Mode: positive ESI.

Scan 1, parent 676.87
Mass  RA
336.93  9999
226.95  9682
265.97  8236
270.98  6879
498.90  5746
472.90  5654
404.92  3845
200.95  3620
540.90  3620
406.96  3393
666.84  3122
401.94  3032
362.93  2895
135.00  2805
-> Reads as inorganic or metal-containing ion. Estimated probability 0.65. tR 12.2 min.

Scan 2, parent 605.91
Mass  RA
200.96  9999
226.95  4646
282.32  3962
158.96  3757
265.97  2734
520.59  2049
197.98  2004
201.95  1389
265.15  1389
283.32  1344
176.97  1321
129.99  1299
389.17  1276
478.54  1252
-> Reads as inorganic or metal-containing ion. Estimated probability 0.65. tR 12.3 min.

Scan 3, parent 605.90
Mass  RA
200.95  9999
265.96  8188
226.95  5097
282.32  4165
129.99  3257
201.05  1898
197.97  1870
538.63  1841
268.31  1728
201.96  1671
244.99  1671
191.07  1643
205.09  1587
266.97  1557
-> Reads as inorganic or metal-containing ion. Estimated probability 0.65. tR 12.3 min.

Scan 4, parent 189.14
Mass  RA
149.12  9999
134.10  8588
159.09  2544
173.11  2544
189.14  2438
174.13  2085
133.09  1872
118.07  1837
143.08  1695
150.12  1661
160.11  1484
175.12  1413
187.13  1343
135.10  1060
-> Ion C12H17N2+, likely [M+H]+ of C12H16N2; structure open. Estimated probability 0.85. tR 12.4 min.

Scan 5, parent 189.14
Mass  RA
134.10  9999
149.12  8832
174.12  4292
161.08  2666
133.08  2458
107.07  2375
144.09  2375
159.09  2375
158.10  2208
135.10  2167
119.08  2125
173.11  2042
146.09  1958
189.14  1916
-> Ion formula probably C12H17N2+. A better scan would help confirm this. tR 12.4 min.

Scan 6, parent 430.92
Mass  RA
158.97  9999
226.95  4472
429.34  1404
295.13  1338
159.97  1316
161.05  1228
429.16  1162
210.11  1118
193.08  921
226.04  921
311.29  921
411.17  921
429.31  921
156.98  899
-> Reads as inorganic or metal-containing ion. Estimated probability 0.80. tR 12.5 min.

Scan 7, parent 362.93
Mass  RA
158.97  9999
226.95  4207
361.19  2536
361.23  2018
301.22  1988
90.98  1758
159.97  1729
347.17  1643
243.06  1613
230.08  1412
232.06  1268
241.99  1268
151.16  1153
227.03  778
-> Reads as inorganic or metal-containing ion. Estimated probability 0.80. tR 12.5 min.

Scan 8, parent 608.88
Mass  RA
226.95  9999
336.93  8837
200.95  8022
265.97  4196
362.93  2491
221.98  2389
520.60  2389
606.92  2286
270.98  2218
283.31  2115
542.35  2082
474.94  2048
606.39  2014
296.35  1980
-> Reads as inorganic or metal-containing ion. Estimated probability 0.65. tR 12.5 min.

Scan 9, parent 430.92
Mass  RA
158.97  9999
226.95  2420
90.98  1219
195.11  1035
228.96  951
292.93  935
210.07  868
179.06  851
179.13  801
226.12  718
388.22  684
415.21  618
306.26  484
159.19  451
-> Reads as inorganic or metal-containing ion. Estimated probability 0.80. tR 12.5 min.

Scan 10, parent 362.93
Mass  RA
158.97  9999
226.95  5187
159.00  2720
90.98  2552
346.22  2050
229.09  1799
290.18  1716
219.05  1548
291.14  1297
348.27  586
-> Reads as inorganic or metal-containing ion. Estimated probability 0.80. tR 12.6 min.

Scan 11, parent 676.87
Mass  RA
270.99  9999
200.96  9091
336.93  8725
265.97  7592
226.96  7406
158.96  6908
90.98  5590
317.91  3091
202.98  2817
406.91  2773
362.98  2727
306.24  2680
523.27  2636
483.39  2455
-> Reads as inorganic or metal-containing ion. Estimated probability 0.65. tR 12.7 min.

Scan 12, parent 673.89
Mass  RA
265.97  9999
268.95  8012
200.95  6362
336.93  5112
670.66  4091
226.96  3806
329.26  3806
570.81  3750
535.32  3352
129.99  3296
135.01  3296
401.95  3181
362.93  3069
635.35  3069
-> Reads as inorganic or metal-containing ion. Estimated probability 0.65. tR 12.8 min.

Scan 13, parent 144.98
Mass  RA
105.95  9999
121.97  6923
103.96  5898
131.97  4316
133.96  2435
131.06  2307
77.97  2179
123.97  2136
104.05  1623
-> Reads as inorganic or metal-containing ion. Estimated probability 0.80. tR 12.8 min.

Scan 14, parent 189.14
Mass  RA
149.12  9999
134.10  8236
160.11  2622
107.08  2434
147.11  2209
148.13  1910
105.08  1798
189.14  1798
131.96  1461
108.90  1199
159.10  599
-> Ion formula probably C12H17N2+. A better scan would help confirm this. Estimated probability 0.88. tR 13.0 min.

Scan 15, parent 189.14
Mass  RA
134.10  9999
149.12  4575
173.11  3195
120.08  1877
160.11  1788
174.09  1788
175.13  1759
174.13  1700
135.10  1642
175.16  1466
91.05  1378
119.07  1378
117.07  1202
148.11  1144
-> Ion formula C12H17N2+; adduct and structure open. A better scan would help confirm this. tR 13.0 min.

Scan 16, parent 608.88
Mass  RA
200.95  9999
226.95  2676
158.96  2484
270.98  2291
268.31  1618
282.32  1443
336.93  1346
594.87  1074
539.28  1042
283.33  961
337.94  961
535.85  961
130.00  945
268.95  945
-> Reads as inorganic or metal-containing ion. Estimated probability 0.65. tR 13.0 min.

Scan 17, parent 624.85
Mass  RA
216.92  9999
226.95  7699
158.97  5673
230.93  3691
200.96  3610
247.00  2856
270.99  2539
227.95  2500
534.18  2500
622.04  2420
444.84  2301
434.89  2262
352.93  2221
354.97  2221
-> Reads as inorganic or metal-containing ion. Estimated probability 0.65. tR 13.0 min.

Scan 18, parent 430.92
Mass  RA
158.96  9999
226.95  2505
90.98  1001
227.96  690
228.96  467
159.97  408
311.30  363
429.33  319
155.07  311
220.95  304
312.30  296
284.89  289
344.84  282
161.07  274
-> Reads as inorganic or metal-containing ion. Estimated probability 0.80. tR 13.1 min.

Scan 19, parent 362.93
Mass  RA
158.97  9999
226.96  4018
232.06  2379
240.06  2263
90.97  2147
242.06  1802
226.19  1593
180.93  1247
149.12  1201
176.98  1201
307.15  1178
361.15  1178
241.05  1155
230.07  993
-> Reads as inorganic or metal-containing ion. A better scan would help confirm this. Estimated probability 0.74. tR 13.1 min.

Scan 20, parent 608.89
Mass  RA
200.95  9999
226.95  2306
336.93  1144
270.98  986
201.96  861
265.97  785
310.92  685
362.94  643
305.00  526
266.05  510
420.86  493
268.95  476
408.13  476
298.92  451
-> Reads as inorganic or metal-containing ion. Estimated probability 0.65. tR 13.1 min.

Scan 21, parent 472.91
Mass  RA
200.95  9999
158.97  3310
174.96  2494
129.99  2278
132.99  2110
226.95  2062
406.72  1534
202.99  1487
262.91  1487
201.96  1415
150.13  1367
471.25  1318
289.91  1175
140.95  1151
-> Reads as inorganic or metal-containing ion. Estimated probability 0.65. tR 13.1 min.

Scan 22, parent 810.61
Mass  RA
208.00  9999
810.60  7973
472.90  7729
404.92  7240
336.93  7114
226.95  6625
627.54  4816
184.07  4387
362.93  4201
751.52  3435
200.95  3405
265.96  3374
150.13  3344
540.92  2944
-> Ion formula probably C46H85NO8P+. A better scan would help confirm this. tR 13.1 min.

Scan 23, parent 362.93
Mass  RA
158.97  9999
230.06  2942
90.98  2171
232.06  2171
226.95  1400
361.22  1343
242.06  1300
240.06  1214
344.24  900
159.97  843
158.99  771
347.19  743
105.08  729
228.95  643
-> Reads as inorganic or metal-containing ion. A better scan would help confirm this. Estimated probability 0.58. tR 13.1 min.

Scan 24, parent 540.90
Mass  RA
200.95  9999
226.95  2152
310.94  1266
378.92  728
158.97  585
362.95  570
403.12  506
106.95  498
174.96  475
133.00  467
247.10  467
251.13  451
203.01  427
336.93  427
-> Reads as inorganic or metal-containing ion. Estimated probability 0.65. tR 13.1 min.

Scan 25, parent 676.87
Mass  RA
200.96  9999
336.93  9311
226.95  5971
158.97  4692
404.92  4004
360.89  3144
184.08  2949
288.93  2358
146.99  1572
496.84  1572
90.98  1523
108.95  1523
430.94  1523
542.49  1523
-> Reads as inorganic or metal-containing ion. Estimated probability 0.65. tR 13.2 min.

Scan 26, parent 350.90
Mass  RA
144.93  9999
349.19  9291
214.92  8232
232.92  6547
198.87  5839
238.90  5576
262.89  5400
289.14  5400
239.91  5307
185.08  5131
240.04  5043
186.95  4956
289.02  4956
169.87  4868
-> Reads as inorganic or metal-containing ion. Estimated probability 0.65. tR 13.2 min.

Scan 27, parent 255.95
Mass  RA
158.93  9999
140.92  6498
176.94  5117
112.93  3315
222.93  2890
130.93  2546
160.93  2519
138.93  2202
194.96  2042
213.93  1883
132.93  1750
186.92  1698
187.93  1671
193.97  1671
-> Reads as inorganic or metal-containing ion. Estimated probability 0.65. tR 13.3 min.

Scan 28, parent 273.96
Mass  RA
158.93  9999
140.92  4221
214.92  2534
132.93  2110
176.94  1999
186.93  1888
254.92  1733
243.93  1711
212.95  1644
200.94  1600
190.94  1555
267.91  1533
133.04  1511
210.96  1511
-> Reads as inorganic or metal-containing ion. Estimated probability 0.65. tR 13.3 min.

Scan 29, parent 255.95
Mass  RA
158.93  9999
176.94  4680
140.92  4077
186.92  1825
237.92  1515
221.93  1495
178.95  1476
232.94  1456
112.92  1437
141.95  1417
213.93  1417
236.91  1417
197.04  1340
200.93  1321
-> Reads as inorganic or metal-containing ion. Estimated probability 0.65. tR 13.3 min.

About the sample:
Organism or sample type: Homo sapiens
Instrument: maXis
Material: sputum
Clinical group: cystic fibrosis
Extract: ethyl acetate then methanol
Method: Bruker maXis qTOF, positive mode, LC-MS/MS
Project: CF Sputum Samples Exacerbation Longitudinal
Keywords: cystic fibrosis, sputum
Accession: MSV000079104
